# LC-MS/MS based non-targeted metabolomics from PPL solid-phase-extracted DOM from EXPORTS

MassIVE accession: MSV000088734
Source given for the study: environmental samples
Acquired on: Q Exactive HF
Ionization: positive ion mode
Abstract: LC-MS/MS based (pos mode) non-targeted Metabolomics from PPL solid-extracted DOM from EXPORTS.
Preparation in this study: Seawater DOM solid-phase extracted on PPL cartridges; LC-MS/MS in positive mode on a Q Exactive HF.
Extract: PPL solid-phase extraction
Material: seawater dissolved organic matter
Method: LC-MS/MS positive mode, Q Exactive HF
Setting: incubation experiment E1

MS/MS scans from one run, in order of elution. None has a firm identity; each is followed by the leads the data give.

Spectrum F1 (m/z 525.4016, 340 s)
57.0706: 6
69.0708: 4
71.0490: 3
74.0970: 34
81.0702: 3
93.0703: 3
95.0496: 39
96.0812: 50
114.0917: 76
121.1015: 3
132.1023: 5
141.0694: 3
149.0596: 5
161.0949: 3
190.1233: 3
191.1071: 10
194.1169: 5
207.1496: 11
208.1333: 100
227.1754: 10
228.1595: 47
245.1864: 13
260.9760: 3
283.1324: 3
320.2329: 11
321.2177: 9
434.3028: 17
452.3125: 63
Low-mass fragments fit 114.0917 C6H12NO+, 96.0812 C6H10N+, 95.0496 C6H7O+, 74.0970 C4H12N+. Tentative formulas, best first: C28H53N4O5+ (81% of fragment height).

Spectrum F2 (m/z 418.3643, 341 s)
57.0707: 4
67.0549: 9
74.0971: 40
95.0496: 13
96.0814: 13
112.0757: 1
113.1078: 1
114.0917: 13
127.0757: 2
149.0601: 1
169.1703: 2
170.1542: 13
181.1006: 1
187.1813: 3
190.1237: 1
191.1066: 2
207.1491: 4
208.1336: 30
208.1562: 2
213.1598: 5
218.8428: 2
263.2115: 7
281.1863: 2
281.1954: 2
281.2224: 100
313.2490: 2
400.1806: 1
Low-mass fragments fit 170.1542 C10H20NO+, 114.0917 C6H12NO+, 96.0814 C6H10N+, 95.0496 C6H7O+, 74.0971 C4H12N+, 67.0549 C5H7+.

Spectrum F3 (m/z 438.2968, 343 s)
57.0706: 4 C4H9+
69.0705: 5 C5H9+
74.0970: 52 C4H12N+
79.0548: 3
82.0659: 6 C5H8N+
96.0812: 18 C6H10N+
98.0605: 11 C5H8NO+
100.0759: 4
110.0604: 10 C6H8NO+
113.1074: 3
114.0916: 91 C6H12NO+
132.1022: 7 C6H14NO2+
152.1070: 87 C9H14NO+
166.1227: 6 C10H16NO+
176.1071: 23 C11H14NO+
193.1334: 11 C11H17N2O+
194.1177: 100 C11H16NO2+
195.1491: 4 C11H19N2O+
222.1596: 3
223.1440: 4 C12H19N2O2+
227.1757: 14 C12H23N2O2+
228.1597: 42 C12H22NO3+
241.1541: 4
245.1858: 15
306.2179: 6 C17H28N3O2+
307.2018: 6 C17H27N2O3+
420.2861: 5 C23H38N3O4+
438.2966: 9 C23H40N3O5+ precursor
Likely formula C23H39N3O5 ([M+H]+, ion C23H40N3O5+).

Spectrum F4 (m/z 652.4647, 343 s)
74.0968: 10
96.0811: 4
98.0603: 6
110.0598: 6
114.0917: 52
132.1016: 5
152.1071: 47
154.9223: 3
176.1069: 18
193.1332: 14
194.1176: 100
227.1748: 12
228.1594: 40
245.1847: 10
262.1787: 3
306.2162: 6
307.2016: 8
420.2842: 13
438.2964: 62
Low-mass fragments fit 152.1071 C9H14NO+, 114.0917 C6H12NO+, 98.0603 C5H8NO+, 74.0968 C4H12N+.

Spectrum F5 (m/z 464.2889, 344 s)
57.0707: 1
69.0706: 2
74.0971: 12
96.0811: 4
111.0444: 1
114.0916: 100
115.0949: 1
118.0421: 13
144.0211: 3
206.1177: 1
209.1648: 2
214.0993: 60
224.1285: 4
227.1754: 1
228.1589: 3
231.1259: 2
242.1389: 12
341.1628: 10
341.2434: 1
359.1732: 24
Low-mass fragments fit 114.0916 C6H12NO+, 74.0971 C4H12N+.

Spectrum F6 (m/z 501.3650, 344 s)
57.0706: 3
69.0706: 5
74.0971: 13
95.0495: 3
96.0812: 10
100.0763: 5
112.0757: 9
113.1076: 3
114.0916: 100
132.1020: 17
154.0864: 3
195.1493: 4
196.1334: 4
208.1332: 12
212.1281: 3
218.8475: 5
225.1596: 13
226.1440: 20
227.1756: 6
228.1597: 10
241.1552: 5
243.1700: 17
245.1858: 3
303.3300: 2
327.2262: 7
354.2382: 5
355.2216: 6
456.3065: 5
Low-mass fragments fit 132.1020 C6H14NO2+, 114.0916 C6H12NO+, 112.0757 C6H10NO+, 96.0812 C6H10N+, 74.0971 C4H12N+.

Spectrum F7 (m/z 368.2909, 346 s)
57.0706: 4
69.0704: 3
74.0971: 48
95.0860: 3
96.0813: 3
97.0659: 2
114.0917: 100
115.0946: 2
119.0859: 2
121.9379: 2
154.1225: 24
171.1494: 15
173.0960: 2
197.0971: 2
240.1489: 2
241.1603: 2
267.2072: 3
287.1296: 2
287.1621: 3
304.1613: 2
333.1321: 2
Low-mass fragments fit 171.1494 C9H19N2O+, 114.0917 C6H12NO+, 74.0971 C4H12N+. Tentative formulas, best first: C20H38N3O3+ (64% of fragment height).

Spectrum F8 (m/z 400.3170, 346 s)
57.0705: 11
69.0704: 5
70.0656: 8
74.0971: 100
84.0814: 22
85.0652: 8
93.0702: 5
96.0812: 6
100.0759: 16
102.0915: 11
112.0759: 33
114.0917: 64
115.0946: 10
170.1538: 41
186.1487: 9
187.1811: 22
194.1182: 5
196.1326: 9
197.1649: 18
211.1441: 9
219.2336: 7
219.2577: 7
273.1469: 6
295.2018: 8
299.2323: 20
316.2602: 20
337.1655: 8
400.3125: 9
Low-mass fragments fit 114.0917 C6H12NO+, 112.0759 C6H10NO+, 102.0915 C5H12NO+, 100.0759 C5H10NO+, 96.0812 C6H10N+, 85.0652 C5H9O+, 84.0814 C5H10N+, 74.0971 C4H12N+, 70.0656 C4H8N+, 57.0705 C4H9+. Possible markers: 84.0814 (lysine or pipecolate immonium).

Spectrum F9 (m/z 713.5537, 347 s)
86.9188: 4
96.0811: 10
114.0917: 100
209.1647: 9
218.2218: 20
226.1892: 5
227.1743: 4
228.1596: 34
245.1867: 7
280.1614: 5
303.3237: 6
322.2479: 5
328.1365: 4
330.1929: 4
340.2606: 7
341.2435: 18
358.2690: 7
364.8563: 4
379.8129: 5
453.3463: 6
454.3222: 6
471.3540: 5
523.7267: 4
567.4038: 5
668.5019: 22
Low-mass fragments fit 114.0917 C6H12NO+, 96.0811 C6H10N+.

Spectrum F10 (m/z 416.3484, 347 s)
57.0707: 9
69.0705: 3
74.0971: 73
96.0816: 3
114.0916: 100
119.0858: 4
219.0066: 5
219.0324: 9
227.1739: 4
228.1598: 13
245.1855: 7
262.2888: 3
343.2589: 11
Tentative formulas, best first: C22H46N3O4+ (64% of fragment height). If right, neutral C22H45N3O4, [M+H]+. Assuming C22H46N3O4+: fragment formulas: 228.1598 C12H22NO3+, 114.0916 C6H12NO+, 74.0971 C4H12N+, 57.0707 C4H9+.

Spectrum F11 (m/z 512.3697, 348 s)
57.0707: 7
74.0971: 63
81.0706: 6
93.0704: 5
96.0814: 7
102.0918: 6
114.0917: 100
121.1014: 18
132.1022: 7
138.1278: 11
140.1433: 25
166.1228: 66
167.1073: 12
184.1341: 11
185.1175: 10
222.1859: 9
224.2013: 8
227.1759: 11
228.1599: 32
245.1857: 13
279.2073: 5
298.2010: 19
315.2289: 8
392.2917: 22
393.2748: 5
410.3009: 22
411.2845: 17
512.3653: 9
Low-mass fragments fit 167.1073 C10H15O2+, 166.1228 C10H16NO+, 138.1278 C9H16N+, 132.1022 C6H14NO2+, 121.1014 C9H13+, 114.0917 C6H12NO+, 102.0918 C5H12NO+, 96.0814 C6H10N+, 93.0704 C7H9+, 81.0706 C6H9+, 74.0971 C4H12N+. Tentative formulas, best first: C27H50N3O6+ (73% of fragment height).

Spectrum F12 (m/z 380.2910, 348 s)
57.0705: 6 C4H9+
69.0705: 2
70.0657: 7 C4H8N+
74.0970: 52 C4H12N+
95.0862: 2
113.1072: 4
114.0917: 100 C6H12NO+
115.0758: 2
115.0949: 4
152.1070: 17 C9H14NO+
166.1235: 2
169.1697: 4
170.1538: 17 C10H20NO+
176.1067: 5 C11H14NO+
187.1111: 2
187.1804: 6 C10H23N2O+
194.1179: 16 C11H16NO2+
197.1652: 4
208.1698: 19 C13H22NO+
217.2220: 4
217.2472: 6
228.1601: 7 C12H22NO3+
296.2330: 2
299.1285: 2
316.1597: 3
317.1753: 2
344.1570: 3
380.2897: 6 C21H38N3O3+ precursor
Best ion formula, uncertain: C21H38N3O3+.

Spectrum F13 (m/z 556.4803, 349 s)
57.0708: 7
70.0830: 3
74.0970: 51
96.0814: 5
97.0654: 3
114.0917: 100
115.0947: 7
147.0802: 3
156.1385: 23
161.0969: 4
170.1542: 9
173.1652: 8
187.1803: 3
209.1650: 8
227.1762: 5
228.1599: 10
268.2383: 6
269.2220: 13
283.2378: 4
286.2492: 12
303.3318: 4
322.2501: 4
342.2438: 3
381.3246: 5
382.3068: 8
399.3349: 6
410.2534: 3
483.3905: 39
Low-mass fragments fit 173.1652 C9H21N2O+, 170.1542 C10H20NO+, 156.1385 C9H18NO+, 114.0917 C6H12NO+, 74.0970 C4H12N+.

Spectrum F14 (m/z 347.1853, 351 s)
81.0706: 14 C6H9+
93.0706: 14 C7H9+
112.0761: 36
114.0917: 100
119.0862: 15 C9H11+
121.1017: 15 C9H13+
145.1016: 18 C11H13+
157.1016: 17 C12H13+
159.0810: 13 C11H11O+
159.1172: 33 C12H15+
171.1169: 19 C13H15+
173.0973: 18 C12H13O+
183.1171: 14 C14H15+
187.1121: 20 C13H15O+
195.1174: 14 C15H15+
201.1275: 18 C14H17O+
213.1283: 18 C15H17O+
227.1432: 13 C16H19O+
229.1225: 17 C15H17O2+
241.1227: 24 C16H17O2+
255.1385: 24 C17H19O2+
255.1751: 14 C18H23O+
283.1331: 27 C18H19O3+
283.1700: 20 C19H23O2+
301.1433: 24
301.1808: 19 C19H25O3+
329.1396: 17
329.1742: 19
The ion is C20H27O5+.

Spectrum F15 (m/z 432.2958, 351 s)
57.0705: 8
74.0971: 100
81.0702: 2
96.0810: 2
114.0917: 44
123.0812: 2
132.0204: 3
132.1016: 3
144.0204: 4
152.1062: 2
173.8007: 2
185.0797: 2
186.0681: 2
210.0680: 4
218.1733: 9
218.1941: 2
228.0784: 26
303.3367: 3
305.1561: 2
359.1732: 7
Tentative formulas, best first: C22H42NO7+ (63% of fragment height). Assuming C22H42NO7+: fragment formulas: 114.0917 C6H12NO+, 74.0971 C4H12N+, 57.0705 C4H9+.

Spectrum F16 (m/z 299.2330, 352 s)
69.0706: 2
74.0606: 11 C3H8NO+
81.0704: 3
83.0861: 3
93.0704: 3
95.0860: 3
107.0858: 3
114.0918: 10 C6H12NO+
121.1013: 3
124.1126: 2
155.0860: 2
157.1013: 3
180.1747: 10 C12H22N+
183.1171: 3
197.0968: 2
197.1327: 3
209.1322: 3
211.1118: 4
211.1485: 3
225.1274: 2
226.1802: 18 C13H24NO2+
239.1062: 3
239.1434: 3
252.1959: 57 C15H26NO2+
253.1225: 4
253.1583: 5
270.2065: 100 C15H28NO3+
281.1534: 3
Best ion formula, uncertain: C16H31N2O3+. A better scan would help confirm this.

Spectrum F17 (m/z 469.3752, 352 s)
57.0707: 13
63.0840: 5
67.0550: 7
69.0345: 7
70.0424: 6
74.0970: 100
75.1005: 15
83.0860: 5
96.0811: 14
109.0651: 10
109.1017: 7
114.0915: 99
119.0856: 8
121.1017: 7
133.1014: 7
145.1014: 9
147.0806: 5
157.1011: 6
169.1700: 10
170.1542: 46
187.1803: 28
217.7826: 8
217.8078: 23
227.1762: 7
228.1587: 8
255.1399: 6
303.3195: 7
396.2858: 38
Low-mass fragments fit 170.1542 C10H20NO+, 169.1700 C10H21N2+, 147.0806 C10H11O+, 145.1014 C11H13+, 133.1014 C10H13+, 121.1017 C9H13+, 119.0856 C9H11+, 114.0915 C6H12NO+, 109.1017 C8H13+, 109.0651 C7H9O+, 96.0811 C6H10N+, 74.0970 C4H12N+.

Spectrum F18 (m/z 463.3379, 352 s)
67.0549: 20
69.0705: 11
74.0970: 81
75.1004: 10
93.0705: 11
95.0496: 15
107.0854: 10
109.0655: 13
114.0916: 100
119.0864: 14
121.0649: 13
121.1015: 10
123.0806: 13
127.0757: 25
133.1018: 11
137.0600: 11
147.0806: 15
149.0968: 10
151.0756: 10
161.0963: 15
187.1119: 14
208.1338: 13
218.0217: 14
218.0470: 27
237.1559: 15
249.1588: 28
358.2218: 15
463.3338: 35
Low-mass fragments fit 161.0963 C11H13O+, 149.0968 C10H13O+, 147.0806 C10H11O+, 133.1018 C10H13+, 127.0757 C7H11O2+, 123.0806 C8H11O+, 121.1015 C9H13+, 121.0649 C8H9O+, 119.0864 C9H11+, 114.0916 C6H12NO+, 109.0655 C7H9O+, 95.0496 C6H7O+, 93.0705 C7H9+, 74.0970 C4H12N+, 69.0705 C5H9+, 67.0549 C5H7+. Tentative formulas, best first: C23H47N2O7+ (80% of fragment height).

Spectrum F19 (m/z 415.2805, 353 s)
55.0550: 1
57.0706: 2
69.0705: 2
74.0971: 7 C4H12N+
75.1005: 1
83.0498: 2
96.0811: 2
100.0761: 30 C5H10NO+
101.0601: 18 C5H9O2+
107.0860: 2
109.0652: 1
113.1077: 2
114.0917: 100 C6H12NO+
115.0757: 1
118.0863: 1
119.0854: 2
121.1016: 1
159.0805: 2
197.1319: 2
197.1651: 2
213.1596: 2
214.1439: 11 C11H20NO3+
218.1384: 4
221.1329: 1
303.3375: 1
313.2131: 2
314.1966: 13 C16H28NO5+
331.2223: 6
Best ion formula, uncertain: C21H39N2O6+.
